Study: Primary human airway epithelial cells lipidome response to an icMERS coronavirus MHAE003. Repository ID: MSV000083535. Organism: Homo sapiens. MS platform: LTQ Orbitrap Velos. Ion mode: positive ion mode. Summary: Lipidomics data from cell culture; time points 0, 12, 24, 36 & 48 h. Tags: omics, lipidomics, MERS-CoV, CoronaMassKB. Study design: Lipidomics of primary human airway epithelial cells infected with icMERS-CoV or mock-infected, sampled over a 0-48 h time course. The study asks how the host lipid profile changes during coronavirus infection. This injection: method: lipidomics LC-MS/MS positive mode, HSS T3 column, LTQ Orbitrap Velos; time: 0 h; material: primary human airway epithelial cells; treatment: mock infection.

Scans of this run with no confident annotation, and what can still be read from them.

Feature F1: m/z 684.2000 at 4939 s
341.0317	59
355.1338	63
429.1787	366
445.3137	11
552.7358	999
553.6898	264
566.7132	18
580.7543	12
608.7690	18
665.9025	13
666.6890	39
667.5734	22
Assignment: Likely siloxane background ion. A better scan would help confirm this. (p = 0.93)

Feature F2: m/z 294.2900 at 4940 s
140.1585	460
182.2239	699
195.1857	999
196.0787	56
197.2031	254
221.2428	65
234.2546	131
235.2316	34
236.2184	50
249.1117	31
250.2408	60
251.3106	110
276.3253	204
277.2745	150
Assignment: The ion is C18H36N3+. A better scan would help confirm this. Much of the strong signal is not assigned to this ion.

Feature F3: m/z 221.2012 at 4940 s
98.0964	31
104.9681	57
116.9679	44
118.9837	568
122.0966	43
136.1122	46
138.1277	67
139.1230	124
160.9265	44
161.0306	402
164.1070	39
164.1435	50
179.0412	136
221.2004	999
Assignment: Best ion formula, uncertain: C14H25N2+. This ion alone may not settle the call.

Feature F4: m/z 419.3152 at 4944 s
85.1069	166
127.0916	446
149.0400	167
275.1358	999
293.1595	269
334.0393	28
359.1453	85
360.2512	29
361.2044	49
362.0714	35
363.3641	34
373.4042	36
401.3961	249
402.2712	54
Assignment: Best ion formula, uncertain: C26H43O4+. A better scan would help confirm this. Much of the strong signal is not assigned to this ion.

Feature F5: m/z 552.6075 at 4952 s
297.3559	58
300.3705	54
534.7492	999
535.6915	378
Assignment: Best ion formula, uncertain: C37H78NO+.

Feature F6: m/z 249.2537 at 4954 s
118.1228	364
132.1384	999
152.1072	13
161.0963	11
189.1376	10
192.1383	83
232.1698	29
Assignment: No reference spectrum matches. Formula: undetermined. By mass alone: 132.1384 C7H18NO+, 118.1228 C6H16NO+.

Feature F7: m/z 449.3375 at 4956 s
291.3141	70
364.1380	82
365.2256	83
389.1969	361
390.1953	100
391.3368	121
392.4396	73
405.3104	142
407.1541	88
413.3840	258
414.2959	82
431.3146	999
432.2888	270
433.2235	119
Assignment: Best ion formula, uncertain: C26H45N2O4+. A better scan would help confirm this. Much of the strong signal is not assigned to this ion.

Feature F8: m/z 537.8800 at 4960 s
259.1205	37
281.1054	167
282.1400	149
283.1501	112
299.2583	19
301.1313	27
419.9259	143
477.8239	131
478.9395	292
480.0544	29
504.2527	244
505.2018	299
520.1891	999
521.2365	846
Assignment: Likely inorganic or metal-containing ion. A better scan would help confirm this. (p = 0.78)

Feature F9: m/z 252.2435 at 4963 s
113.0701	29
138.0989	202
140.1445	185	C9H18N+
153.1249	279
155.1632	45
180.1483	999	C10H18N3+ (loss of C5H12)
195.1855	81	C12H23N2+ (loss of C3H7N)
Assignment: Ion C15H30N3+, likely [M+H]+ of C15H29N3; structure open. A better scan would help confirm this. (p = 0.91)

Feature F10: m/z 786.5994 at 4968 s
184.0154	999	C7H7NO3P+
392.1393	31
601.6310	41	C42H81O+
701.2699	65
702.1636	36
726.0210	26
726.8779	42
727.6898	49
728.8232	84
751.3848	45
752.0323	34
768.1554	91
768.8621	226
769.6934	84
Assignment: Best ion formula, uncertain: C44H85NO8P+. Likely class: Glycerophospholipids. (p = 0.62)

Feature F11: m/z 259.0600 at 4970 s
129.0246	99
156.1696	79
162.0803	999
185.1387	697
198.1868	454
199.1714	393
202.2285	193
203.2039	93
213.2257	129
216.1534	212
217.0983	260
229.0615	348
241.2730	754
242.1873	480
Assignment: Best ion formula, uncertain: C14H11O5+. A better scan would help confirm this. Much of the strong signal is not assigned to this ion.

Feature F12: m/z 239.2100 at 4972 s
98.0964	46	C6H12N+
116.9679	45
124.1120	77	C8H14N+
125.0960	42	C8H13O+
126.1277	39	C8H16N+
138.1276	51	C9H16N+
139.1115	51	C9H15O+
164.1433	71	C11H18N+ (loss of C3H9NO)
182.1537	362	C11H20NO+ (loss of C3H7N)
196.1694	108	C12H22NO+ (loss of C2H5N)
197.0405	59
221.2010	88	C14H25N2+ (loss of H2O)
222.1850	143	C14H24NO+ (loss of NH3)
239.2116	999	precursor
Assignment: Ion C14H27N2O+, likely [M+H]+ of C14H26N2O; structure open. (p = 0.71)

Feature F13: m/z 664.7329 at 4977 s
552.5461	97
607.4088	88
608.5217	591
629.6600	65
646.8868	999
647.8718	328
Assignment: Likely inorganic or metal-containing ion. (p = 0.80)

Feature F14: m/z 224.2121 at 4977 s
98.0965	118	C6H12N+
110.0965	97	C7H12N+
124.1120	77	C8H14N+
125.1076	205	C7H13N2+ (loss of C6H13N)
127.1232	75	C7H15N2+ (loss of C6H11N)
138.1275	91	C9H16N+ (loss of C4H10N2)
152.1434	86	C10H18N+ (loss of C3H8N2)
153.1385	71	C9H17N2+ (loss of C4H9N)
164.1070	110
164.1435	999	C11H18N+ (loss of C2H8N2)
167.1543	465	C10H19N2+ (loss of C3H7N)
181.1697	117	C11H21N2+ (loss of C2H5N)
182.1538	349
207.1861	115	C13H23N2+ (loss of NH3)
Assignment: Ion C13H26N3+, likely [M+H]+ of C13H25N3; structure open. (p = 0.87).
Structure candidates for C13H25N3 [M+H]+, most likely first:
0.11 CC(C)C1N2CC3(C)CN1CC(C)(C2)C3N
0.89 other

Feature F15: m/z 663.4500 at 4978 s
356.3884	19
439.2039	44	C26H32O4P+
495.2656	678	C30H40O4P+
551.3287	999	C34H48O4P+
607.3911	575	C38H56O4P+ (loss of C4H8)
663.4557	140	precursor
Assignment: [M+H]+ of C42H63O4P, probably Tris(2,4-di-tert-butylphenyl)phosphate, CC(C)(C)c1ccc(OP(=O)(Oc2ccc(C(C)(C)C)cc2C(C)(C)C)Oc2ccc(C(C)(C)C)cc2C(C)(C)C)c(C(C)(C)C)c1. (p = 0.80).
Structure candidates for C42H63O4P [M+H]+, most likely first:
0.80 Tris(2,4-di-tert-butylphenyl)phosphate, CC(C)(C)c1ccc(OP(=O)(Oc2ccc(C(C)(C)C)cc2C(C)(C)C)Oc2ccc(C(C)(C)C)cc2C(C)(C)C)c(C(C)(C)C)c1
0.04 tris(3,5-ditert-butylphenyl) phosphate, CC(C)(C)c1cc(OP(=O)(Oc2cc(C(C)(C)C)cc(C(C)(C)C)c2)Oc2cc(C(C)(C)C)cc(C(C)(C)C)c2)cc(C(C)(C)C)c1
0.16 other

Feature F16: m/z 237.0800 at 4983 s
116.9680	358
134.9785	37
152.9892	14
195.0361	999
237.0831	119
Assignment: Reads as calcium adduct ion (CaC8H21O3S+). (p = 0.93)

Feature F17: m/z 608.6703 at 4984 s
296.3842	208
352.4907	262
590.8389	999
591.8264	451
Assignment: Best ion formula, uncertain: C41H86NO+. A better scan would help confirm this.

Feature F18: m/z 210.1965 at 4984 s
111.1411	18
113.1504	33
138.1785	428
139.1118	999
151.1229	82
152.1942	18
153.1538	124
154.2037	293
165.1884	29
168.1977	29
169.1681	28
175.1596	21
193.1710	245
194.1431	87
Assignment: The ion is C12H24N3+. A better scan would help confirm this.

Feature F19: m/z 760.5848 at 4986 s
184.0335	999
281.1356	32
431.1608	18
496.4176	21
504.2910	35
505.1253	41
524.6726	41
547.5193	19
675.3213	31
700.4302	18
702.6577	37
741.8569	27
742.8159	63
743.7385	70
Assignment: The ion is C42H83NO8P+. A better scan would help confirm this.

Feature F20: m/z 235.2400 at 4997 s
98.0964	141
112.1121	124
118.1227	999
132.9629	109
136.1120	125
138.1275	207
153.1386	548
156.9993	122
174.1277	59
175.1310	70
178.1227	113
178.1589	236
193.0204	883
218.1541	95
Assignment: The ion at 118.1227 would be the monomer if this is a proton-bound dimer. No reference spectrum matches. Formula: undetermined. By mass alone: 118.1227 C6H16NO+.

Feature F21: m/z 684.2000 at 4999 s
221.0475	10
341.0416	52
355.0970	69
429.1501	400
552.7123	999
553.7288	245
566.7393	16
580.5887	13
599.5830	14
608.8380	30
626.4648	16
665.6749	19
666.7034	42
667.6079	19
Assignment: Likely siloxane background ion. A better scan would help confirm this. (p = 0.93)

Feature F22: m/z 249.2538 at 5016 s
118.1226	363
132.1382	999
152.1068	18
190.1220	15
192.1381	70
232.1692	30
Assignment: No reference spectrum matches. Formula: undetermined. By mass alone: 132.1382 C7H18NO+, 118.1226 C6H16NO+.

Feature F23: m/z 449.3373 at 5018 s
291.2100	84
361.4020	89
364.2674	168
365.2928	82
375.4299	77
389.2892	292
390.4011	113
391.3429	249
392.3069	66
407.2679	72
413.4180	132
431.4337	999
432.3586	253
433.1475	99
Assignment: Best ion formula, uncertain: C26H45N2O4+. A better scan would help confirm this. Much of the strong signal is not assigned to this ion.

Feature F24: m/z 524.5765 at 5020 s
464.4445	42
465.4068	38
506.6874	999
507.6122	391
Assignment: Best ion formula, uncertain: C35H74NO+.

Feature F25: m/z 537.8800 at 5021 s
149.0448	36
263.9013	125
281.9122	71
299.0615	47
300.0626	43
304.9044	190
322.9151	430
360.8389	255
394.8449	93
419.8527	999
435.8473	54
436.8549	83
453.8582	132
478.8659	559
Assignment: Likely inorganic or metal-containing ion. (p = 0.80)

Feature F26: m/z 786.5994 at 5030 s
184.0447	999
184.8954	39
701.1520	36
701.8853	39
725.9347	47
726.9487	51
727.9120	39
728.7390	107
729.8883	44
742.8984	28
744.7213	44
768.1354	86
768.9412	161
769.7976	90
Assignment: Best ion formula, uncertain: C44H85NO8P+.

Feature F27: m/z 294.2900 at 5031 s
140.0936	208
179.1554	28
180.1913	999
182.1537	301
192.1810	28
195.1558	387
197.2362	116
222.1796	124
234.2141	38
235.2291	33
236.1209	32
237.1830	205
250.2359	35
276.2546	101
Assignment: The ion is C18H36N3+. A better scan would help confirm this. Much of the strong signal is not assigned to this ion.

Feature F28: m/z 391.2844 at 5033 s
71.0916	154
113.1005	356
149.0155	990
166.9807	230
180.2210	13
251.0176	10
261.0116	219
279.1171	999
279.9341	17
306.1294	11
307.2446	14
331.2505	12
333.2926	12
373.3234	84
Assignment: Best ion formula, uncertain: C24H39O4+. A better scan would help confirm this. Much of the strong signal is not assigned to this ion.

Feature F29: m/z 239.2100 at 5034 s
98.0965	42	C6H12N+
116.9680	45
124.1121	79	C8H14N+
125.0961	37	C8H13O+
126.1277	46	C8H16N+
138.1277	58	C9H16N+
139.1117	52	C9H15O+
164.1434	65	C11H18N+ (loss of C3H9NO)
182.1539	360	C11H20NO+ (loss of C3H7N)
196.1695	105	C12H22NO+ (loss of C2H5N)
197.0409	65
221.2012	86	C14H25N2+ (loss of H2O)
222.1851	134	C14H24NO+ (loss of NH3)
239.2117	999	precursor
Assignment: Ion C14H27N2O+, likely [M+H]+ of C14H26N2O; structure open. (p = 0.70)
